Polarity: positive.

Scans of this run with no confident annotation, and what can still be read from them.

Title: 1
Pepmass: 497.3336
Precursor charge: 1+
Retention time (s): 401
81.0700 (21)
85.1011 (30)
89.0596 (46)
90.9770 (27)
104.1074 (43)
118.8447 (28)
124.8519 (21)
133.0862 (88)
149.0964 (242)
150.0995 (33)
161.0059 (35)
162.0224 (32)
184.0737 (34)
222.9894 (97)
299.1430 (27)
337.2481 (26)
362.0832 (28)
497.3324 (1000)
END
Low-mass fragments fit 149.0964 C10H13O+, 133.0862 C6H13O3+, 104.1074 C5H14NO+, 89.0596 C4H9O2+, 85.1011 C6H13+, 81.0700 C6H9+.

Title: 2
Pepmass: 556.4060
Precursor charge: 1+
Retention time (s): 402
57.0704 (268) = C4H9+
59.0496 (182) = C3H7O+
71.0858 (248) = C5H11+
73.0652 (37)
85.1014 (247) = C6H13+
87.0443 (134) = C4H7O2+
89.0599 (504) = C4H9O2+
97.1016 (34)
103.0391 (1000) = C4H7O3+
103.0755 (122) = C5H11O2+
117.0910 (54) = C6H13O2+
131.0703 (34)
133.0862 (166) = C6H13O3+
147.0655 (110) = C6H11O4+
147.1021 (39)
151.0760 (23)
177.1134 (38)
191.0919 (27)
199.2059 (28)
243.2341 (28)
335.1912 (28)
447.3439 (30)
END
[M+NH4]+ of C27H54O10; probably CCCCCCCCCCCOCCOCCOCCOCCOCCOCCOCCOCC(=O)O or a near isomer. Class: Carboxylic acids and derivatives.
Structure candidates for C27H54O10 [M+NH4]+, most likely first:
- CCCCCCCCCCCOCCOCCOCCOCCOCCOCCOCCOCC(=O)O 75%
- not listed 25%

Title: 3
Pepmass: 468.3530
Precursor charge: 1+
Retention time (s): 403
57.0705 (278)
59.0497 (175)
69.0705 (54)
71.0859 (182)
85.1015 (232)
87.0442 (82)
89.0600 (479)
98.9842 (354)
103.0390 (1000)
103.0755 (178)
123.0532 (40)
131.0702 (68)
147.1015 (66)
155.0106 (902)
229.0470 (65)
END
Low-mass fragments fit 147.1015 C7H15O3+, 131.0702 C6H11O3+, 103.0755 C5H11O2+, 103.0390 C4H7O3+, 89.0600 C4H9O2+, 87.0442 C4H7O2+, 85.1015 C6H13+, 71.0859 C5H11+, 69.0705 C5H9+, 59.0497 C3H7O+, 57.0705 C4H9+.
